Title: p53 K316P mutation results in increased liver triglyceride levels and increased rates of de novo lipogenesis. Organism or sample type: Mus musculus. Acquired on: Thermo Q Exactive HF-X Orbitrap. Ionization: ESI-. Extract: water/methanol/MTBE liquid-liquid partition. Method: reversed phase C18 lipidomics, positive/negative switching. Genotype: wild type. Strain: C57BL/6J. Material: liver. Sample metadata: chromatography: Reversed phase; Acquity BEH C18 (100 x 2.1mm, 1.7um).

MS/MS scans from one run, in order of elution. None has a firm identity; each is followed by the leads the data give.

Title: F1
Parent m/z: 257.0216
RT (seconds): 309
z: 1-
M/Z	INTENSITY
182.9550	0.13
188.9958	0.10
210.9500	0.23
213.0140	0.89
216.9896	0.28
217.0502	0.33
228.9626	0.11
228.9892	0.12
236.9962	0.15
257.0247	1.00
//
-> Probably not a sample metabolite as such: nickel adduct ion, NiC6H16N2O3Cl-. A better scan would help confirm this. Estimated probability 0.71.

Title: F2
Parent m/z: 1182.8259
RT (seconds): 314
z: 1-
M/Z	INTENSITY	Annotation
197.1296	0.77	C10H17N2O2-
234.0901	0.50	C11H12N3O3-
251.2016	0.57
409.2371	0.67
473.1942	0.50
596.9510	0.64
1182.8429	1.00
//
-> Best ion formula, uncertain: C62H108N11O11-. This ion alone may not settle the call. Estimated probability 0.54.

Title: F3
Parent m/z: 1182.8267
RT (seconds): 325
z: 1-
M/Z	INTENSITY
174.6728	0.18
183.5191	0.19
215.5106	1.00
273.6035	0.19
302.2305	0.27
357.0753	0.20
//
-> Best ion formula, uncertain: C62H108N11O11-. This ion alone may not settle the call. Much of the strong signal is not assigned to this ion.

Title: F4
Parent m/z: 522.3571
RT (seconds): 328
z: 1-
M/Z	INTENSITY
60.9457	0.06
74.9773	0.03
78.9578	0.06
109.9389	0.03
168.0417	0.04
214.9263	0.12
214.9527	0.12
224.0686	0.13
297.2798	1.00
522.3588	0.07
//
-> Composition C26H53NO7P-; not identified further. A better scan would help confirm this.

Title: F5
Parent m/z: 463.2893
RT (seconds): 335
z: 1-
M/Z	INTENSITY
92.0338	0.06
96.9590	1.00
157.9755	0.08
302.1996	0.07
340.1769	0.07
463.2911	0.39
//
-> Best ion formula, uncertain: C27H43O4S-.

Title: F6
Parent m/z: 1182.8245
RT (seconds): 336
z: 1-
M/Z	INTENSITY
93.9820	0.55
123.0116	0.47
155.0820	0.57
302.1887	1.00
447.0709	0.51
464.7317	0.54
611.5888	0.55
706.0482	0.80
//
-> Best ion formula, uncertain: C62H108N11O11-. This ion alone may not settle the call. Much of the strong signal is not assigned to this ion.

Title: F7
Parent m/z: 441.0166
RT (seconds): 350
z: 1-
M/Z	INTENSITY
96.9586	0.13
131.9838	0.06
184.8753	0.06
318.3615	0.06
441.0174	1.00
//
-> Likely inorganic or metal-containing ion. Estimated probability 0.65. The spectrum may be mixed.

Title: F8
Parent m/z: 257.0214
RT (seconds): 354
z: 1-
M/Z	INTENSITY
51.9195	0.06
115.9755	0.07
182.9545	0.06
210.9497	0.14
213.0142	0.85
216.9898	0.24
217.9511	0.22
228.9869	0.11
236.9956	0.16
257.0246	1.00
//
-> Probably not a sample metabolite as such: nickel adduct ion, NiC6H16N2O3Cl-. A better scan would help confirm this. Estimated probability 0.71.

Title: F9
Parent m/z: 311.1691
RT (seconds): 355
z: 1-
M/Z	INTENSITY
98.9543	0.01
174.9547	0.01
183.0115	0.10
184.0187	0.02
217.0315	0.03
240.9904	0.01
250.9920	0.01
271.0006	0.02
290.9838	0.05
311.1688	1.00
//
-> Ion C17H27O3S-, likely [M-H]- of C17H28O3S; structure open.

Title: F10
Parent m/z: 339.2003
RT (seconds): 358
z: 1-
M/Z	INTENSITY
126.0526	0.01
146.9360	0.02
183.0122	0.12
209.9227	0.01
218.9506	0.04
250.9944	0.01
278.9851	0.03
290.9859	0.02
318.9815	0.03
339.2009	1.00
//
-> Ion C19H31O3S-, likely [M-H]- of C19H32O3S; structure open.

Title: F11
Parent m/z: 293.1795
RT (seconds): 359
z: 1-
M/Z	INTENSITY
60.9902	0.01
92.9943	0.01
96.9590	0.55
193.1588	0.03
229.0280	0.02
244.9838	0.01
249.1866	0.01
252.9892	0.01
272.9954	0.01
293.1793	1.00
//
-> Ion C14H29O4S-, likely [M-H]- of C14H30O4S; structure open.

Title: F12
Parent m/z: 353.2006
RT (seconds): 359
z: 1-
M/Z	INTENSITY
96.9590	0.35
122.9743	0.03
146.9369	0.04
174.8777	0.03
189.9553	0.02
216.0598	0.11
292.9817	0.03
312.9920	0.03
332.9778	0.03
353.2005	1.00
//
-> Composition C16H33O6S-; not identified further. This ion alone may not settle the call.

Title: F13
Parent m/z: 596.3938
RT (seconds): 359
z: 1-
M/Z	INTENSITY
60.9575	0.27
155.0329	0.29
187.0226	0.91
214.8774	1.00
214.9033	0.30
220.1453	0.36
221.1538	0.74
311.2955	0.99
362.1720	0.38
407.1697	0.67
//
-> Best ion formula, uncertain: C29H59NO9P-. The spectrum may be mixed.

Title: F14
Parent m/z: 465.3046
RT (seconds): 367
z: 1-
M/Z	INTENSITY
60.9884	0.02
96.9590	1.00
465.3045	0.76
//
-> Ion C27H45O4S-, likely [M-H]- of C27H46O4S; structure open.

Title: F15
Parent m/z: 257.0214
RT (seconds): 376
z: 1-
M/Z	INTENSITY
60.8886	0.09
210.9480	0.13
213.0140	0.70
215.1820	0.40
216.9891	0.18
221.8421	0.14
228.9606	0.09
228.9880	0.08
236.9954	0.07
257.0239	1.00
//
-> Probably not a sample metabolite as such: nickel adduct ion, NiC6H16N2O3Cl-. A better scan would help confirm this. Estimated probability 0.71.

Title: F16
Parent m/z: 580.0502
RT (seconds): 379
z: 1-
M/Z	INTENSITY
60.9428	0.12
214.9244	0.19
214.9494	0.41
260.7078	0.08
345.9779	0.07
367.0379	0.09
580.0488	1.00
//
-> Likely inorganic or metal-containing ion. Estimated probability 0.80.

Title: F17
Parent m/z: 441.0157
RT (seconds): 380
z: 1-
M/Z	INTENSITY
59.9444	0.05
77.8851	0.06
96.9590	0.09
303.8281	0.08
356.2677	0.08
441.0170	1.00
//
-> Likely inorganic or metal-containing ion. Estimated probability 0.65.

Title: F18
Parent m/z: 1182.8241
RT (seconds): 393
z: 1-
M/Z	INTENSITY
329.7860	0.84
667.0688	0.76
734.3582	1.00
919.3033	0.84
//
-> Best ion formula, uncertain: C62H108N11O11-. This ion alone may not settle the call. Much of the strong signal is not assigned to this ion.

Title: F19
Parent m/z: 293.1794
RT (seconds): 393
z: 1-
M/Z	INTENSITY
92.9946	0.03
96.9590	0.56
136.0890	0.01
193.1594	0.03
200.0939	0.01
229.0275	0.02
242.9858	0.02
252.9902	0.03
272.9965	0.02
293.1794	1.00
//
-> Ion C14H29O4S-, likely [M-H]- of C14H30O4S; structure open.

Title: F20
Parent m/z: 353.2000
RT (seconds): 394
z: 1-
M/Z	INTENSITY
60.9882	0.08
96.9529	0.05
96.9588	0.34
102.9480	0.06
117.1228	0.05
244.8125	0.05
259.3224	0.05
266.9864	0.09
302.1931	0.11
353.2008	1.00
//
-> Best ion formula, uncertain: C16H33O6S-. This ion alone may not settle the call.

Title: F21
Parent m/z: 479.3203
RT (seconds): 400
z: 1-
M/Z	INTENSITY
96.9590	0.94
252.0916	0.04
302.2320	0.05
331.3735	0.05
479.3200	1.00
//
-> Best ion formula, uncertain: C28H47O4S-.

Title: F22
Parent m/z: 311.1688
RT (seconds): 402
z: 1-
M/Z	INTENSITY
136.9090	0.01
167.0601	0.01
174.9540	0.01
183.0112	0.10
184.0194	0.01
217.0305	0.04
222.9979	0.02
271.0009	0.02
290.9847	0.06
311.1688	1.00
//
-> Ion C17H27O3S-, likely [M-H]- of C17H28O3S; structure open.

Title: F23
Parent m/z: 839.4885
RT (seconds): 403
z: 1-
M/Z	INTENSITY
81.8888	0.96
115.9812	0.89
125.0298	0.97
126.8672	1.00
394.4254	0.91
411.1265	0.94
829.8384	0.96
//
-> Composition C48H72O10P-; not identified further. A better scan would help confirm this. Much of the strong signal is not assigned to this ion.

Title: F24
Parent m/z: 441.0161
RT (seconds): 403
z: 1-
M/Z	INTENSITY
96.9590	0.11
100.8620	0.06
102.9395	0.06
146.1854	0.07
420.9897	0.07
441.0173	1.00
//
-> Likely inorganic or metal-containing ion. Estimated probability 0.65. The spectrum may be mixed.

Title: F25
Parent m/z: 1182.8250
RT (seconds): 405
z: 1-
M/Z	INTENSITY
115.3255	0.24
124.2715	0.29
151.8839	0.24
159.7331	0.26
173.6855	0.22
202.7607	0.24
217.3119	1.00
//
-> Best ion formula, uncertain: C62H108N11O11-. This ion alone may not settle the call. Much of the strong signal is not assigned to this ion.

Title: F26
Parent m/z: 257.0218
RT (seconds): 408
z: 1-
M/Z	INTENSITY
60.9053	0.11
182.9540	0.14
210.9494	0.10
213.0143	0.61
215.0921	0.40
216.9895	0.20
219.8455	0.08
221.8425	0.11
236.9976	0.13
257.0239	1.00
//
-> Probably not a sample metabolite as such: nickel adduct ion, NiC6H16N2O3Cl-. A better scan would help confirm this. Estimated probability 0.71.

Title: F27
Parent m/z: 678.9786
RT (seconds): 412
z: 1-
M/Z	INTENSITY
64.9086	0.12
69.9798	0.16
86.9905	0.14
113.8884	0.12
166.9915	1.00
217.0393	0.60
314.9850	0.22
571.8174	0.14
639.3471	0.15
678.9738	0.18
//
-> Likely inorganic or metal-containing ion. A better scan would help confirm this. Estimated probability 0.78.

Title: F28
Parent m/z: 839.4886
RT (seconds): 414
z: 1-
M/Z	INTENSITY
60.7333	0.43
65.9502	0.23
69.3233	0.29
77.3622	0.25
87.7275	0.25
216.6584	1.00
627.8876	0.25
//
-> Composition C48H72O10P-; not identified further. A better scan would help confirm this. Much of the strong signal is not assigned to this ion.

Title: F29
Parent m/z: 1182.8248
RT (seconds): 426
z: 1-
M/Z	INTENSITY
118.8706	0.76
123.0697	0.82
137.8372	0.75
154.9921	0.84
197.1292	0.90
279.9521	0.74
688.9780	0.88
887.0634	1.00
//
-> Best ion formula, uncertain: C62H108N11O11-. This ion alone may not settle the call. Much of the strong signal is not assigned to this ion.

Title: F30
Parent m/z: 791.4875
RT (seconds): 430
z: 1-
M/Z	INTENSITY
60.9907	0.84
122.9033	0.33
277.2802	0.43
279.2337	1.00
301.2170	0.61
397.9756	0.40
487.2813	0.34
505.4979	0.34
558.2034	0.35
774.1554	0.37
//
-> Best ion formula, uncertain: C44H72O10P-.

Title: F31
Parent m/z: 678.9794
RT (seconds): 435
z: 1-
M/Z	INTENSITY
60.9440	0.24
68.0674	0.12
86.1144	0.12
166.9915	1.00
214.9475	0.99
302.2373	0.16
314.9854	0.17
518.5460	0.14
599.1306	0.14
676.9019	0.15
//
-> Likely inorganic or metal-containing ion. Estimated probability 0.80.

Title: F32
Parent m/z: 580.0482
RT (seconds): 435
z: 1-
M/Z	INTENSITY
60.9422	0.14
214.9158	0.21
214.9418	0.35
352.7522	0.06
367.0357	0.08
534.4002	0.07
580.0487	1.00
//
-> Likely inorganic or metal-containing ion. Estimated probability 0.80.

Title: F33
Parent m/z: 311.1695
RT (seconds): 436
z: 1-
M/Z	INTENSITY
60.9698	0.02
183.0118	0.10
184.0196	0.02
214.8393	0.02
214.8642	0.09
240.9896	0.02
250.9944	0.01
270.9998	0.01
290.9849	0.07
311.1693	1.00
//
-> Ion C17H27O3S-, likely [M-H]- of C17H28O3S; structure open.

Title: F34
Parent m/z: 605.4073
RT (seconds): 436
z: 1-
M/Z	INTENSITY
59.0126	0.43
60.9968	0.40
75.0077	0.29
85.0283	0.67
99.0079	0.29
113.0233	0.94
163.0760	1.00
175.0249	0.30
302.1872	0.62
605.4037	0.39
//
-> Composition C35H57O8-; not identified further. A better scan would help confirm this.
